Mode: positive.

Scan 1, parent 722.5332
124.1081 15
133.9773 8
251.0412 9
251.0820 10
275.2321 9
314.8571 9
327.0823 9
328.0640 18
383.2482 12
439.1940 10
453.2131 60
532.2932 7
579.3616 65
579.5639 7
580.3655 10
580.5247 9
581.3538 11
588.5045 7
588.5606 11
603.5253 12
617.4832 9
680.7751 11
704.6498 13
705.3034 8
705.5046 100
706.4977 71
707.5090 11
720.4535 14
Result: Mass differences fit NH3 to 705.5046. Ranked ion formulas (unconfirmed): C38H77NO9P+ (76% of fragment height); C40H72N3O8+ (76% of fragment height). Retention time: 719 s.

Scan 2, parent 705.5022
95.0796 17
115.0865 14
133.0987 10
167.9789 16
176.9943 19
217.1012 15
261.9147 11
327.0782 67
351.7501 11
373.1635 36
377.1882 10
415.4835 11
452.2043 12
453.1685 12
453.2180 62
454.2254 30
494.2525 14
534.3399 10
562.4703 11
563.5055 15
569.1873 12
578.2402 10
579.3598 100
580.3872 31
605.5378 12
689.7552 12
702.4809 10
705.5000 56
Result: Tentative composition C45H70O4P+. A better scan would help confirm this. Retention time: 729 s.
Peaks: 217.1012 = C17H13+; 453.2180 = C27H34O4P+; 454.2254 = C27H35O4P+•; 579.3598 = C36H52O4P+; 705.5000 = precursor
Ranked candidates for C45H69O4P [M+H]+: tris(4-nonylphenyl) phosphate, CCCCCCCCCc1ccc(OP(=O)(Oc2ccc(CCCCCCCCC)cc2)Oc2ccc(CCCCCCCCC)cc2)cc1: 0.05; tris(2-nonylphenyl) phosphate, CCCCCCCCCc1ccccc1OP(=O)(Oc1ccccc1CCCCCCCCC)Oc1ccccc1CCCCCCCCC: 0.05; not listed: 0.90

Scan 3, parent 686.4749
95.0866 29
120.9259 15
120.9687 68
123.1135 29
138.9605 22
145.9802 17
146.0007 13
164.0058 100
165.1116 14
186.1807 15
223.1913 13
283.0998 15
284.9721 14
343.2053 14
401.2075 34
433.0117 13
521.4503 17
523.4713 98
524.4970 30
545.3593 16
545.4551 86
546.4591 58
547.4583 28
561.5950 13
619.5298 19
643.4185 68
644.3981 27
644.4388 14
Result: Tentative composition C35H70NNaO8P+. Likely class: Glycerophospholipids. A better scan would help confirm this. Retention time: 728 s.
Peaks: 95.0866 = C7H11+; 120.9687 = C2H2O4P+; 146.0007 = C4H5NO3P+; 165.1116 = C7H17O4+; 401.2075 = C18H35NaO6P+; 545.4551 = C33H62NaO4+

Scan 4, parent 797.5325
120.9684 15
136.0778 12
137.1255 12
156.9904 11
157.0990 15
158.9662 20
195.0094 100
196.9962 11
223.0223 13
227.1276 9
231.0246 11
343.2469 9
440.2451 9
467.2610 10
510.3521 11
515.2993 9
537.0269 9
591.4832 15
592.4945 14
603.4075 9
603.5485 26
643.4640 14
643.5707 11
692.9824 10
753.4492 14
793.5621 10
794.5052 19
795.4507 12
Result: Tentative composition C42H79NaO10P+. Retention time: 664 s.
Peaks: 120.9684 = C2H2O4P+; 196.9962 = C6H7NaO4P+; 227.1276 = C12H19O4+; 515.2993 = C23H48O10P+; 643.4640 = C34H69NaO7P+

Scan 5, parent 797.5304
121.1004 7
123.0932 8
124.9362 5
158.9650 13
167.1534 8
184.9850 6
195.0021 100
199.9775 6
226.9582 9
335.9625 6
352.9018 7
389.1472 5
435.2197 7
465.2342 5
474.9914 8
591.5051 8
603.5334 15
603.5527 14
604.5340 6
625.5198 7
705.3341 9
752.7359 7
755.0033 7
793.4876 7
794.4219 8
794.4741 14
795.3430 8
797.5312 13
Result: C42H79NaO10P+; most likely C42H79O10P as [M+Na]+. No structure assigned. Likely class: Glycerophospholipids. Retention time: 672 s.
Peaks: 121.1004 = C9H13+; 195.0021 = C3H9NaO6P+; 797.5312 = precursor

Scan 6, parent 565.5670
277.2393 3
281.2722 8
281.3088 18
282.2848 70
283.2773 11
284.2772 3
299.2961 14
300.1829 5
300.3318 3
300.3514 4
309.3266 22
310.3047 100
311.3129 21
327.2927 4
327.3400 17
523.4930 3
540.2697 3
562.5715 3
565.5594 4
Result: Tentative composition C36H73N2O2+. Much of the strong signal is not assigned to this ion. Retention time: 687 s.

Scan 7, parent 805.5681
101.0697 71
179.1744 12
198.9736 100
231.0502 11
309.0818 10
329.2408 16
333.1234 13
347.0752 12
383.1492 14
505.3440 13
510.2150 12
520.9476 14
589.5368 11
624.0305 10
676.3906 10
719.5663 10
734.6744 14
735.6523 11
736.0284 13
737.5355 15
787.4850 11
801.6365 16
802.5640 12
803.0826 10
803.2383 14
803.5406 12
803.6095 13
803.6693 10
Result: Tentative composition C42H82N2O10P+. Retention time: 712 s.

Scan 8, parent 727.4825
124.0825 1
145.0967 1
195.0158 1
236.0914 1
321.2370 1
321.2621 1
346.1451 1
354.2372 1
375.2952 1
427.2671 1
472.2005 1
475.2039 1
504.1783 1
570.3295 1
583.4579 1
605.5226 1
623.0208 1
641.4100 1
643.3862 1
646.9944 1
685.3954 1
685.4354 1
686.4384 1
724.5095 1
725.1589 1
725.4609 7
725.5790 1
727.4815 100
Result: Mass differences fit C3H6 to 685.4354. Small ions: 145.0967 C6H13N2O2+. Retention time: 703 s.

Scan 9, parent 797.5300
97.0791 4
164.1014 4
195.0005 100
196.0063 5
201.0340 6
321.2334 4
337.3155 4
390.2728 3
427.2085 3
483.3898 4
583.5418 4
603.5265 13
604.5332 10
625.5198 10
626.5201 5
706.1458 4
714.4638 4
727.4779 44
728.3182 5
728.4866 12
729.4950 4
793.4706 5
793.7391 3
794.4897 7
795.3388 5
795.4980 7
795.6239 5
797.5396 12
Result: Tentative composition C42H79NaO10P+. Retention time: 704 s.

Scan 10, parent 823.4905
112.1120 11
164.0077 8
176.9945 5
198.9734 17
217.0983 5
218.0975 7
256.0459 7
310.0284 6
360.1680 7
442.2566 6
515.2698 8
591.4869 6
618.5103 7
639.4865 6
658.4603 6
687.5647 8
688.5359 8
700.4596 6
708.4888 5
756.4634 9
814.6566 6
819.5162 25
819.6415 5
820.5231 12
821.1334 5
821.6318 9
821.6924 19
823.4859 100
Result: Small ions: 112.1120 C7H14N+. Retention time: 671 s.

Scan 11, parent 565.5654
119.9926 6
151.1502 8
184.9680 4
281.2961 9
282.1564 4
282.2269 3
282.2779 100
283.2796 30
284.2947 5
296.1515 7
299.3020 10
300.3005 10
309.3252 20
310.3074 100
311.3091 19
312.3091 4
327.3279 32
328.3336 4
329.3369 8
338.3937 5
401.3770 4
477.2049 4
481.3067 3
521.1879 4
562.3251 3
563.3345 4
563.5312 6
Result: Ion formula C36H73N2O2+; adduct and structure open. Likely class: Fatty Acyls. A better scan would help confirm this. Retention time: 686 s.
Peaks: 281.2961 = C18H37N2+; 282.2779 = C18H36NO+; 284.2947 = C18H38NO+; 309.3252 = C20H41N2+; 327.3279 = C21H43O2+

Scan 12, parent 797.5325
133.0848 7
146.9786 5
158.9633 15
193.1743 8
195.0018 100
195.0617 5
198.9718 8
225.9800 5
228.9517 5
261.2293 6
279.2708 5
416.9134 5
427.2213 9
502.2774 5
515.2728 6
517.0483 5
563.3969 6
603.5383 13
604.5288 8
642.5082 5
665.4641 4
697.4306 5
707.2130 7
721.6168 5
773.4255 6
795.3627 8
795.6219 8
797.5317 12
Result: C42H79NaO10P+; most likely C42H79O10P as [M+Na]+. No structure assigned. Likely class: Glycerophospholipids. Retention time: 657 s.
Peaks: 195.0018 = C3H9NaO6P+; 195.0617 = C8H12NaO4+; 515.2728 = C24H45NaO8P+; 603.5383 = C39H71O4+; 797.5317 = precursor

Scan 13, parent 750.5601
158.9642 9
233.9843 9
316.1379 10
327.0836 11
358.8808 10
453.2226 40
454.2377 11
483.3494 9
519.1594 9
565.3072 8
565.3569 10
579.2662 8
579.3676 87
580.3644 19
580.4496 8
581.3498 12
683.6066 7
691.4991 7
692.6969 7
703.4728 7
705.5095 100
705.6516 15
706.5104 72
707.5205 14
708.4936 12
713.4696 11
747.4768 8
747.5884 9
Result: Ranked ion formulas (unconfirmed): C40H81NO9P+ (59% of fragment height). Retention time: 713 s.

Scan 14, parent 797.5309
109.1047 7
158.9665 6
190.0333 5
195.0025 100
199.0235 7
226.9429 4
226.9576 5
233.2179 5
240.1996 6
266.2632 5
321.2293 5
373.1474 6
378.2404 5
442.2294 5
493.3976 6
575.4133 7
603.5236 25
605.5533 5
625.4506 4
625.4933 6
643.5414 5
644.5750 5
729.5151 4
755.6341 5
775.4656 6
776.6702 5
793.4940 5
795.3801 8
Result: Tentative composition C42H79NaO10P+. Retention time: 682 s.
Peaks: 195.0025 = C3H9NaO6P+; 199.0235 = C8H7O6+; 321.2293 = C16H33O6+; 625.4506 = C39H61O6+

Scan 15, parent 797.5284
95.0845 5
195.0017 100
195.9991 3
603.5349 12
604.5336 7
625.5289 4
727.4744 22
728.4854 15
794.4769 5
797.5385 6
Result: C42H79NaO10P+; most likely C42H79O10P as [M+Na]+. No structure assigned. Likely class: Glycerophospholipids. Retention time: 728 s.
Peaks: 195.0017 = C3H9NaO6P+; 797.5385 = precursor

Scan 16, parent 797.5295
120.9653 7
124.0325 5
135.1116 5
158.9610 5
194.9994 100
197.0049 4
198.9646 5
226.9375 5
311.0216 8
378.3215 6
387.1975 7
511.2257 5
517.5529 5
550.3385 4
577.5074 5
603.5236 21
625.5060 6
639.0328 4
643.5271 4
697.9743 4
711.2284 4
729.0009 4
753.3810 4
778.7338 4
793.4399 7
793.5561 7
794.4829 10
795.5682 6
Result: C42H79NaO10P+; most likely C42H79O10P as [M+Na]+. No structure assigned. Likely class: Glycerophospholipids. Retention time: 683 s.
Peaks: 198.9646 = C3H4O8P+

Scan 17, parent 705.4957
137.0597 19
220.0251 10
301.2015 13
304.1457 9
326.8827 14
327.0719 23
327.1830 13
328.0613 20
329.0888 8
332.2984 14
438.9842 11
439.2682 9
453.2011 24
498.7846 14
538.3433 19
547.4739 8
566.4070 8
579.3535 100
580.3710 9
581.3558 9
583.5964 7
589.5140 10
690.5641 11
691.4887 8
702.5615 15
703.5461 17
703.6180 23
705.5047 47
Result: Tentative composition C45H70O4P+. A better scan would help confirm this. Much of the strong signal is not assigned to this ion. Retention time: 718 s.

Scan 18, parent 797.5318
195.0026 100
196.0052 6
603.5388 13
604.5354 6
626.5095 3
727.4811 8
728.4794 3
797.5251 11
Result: C42H79NaO10P+; most likely C42H79O10P as [M+Na]+. No structure assigned. Likely class: Glycerophospholipids. A better scan would help confirm this. Retention time: 729 s.
Peaks: 195.0026 = C3H9NaO6P+; 603.5388 = C39H71O4+; 797.5251 = precursor

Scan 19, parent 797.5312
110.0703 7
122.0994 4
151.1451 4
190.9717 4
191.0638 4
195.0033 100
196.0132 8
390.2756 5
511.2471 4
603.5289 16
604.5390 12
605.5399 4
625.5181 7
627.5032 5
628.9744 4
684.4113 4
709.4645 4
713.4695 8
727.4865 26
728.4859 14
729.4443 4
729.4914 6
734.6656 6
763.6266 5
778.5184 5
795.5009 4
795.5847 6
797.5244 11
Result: C42H79NaO10P+; most likely C42H79O10P as [M+Na]+. No structure assigned. Likely class: Glycerophospholipids. Retention time: 703 s.
Peaks: 195.0033 = C3H9NaO6P+; 511.2471 = C24H41NaO8P+; 627.5032 = C40H67O5+; 713.4695 = C37H71NaO9P+; 797.5244 = precursor

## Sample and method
Organism: Trachymyrmex septentrionalis fungus garden (with Leucoagaricus fungus)
Mass spectrometer: maXis
Health: healthy
Method: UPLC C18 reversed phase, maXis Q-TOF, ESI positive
Extract: dichloromethane-methanol 2:1
Latitude and longitude as deposited: 33.01 N, 81.90 W
Material: fungus garden
Setting: Georgia (colony collection site)
Project: Fungus-growing T. septentrionalis Gardens Extracts LC-MS/MS
Repository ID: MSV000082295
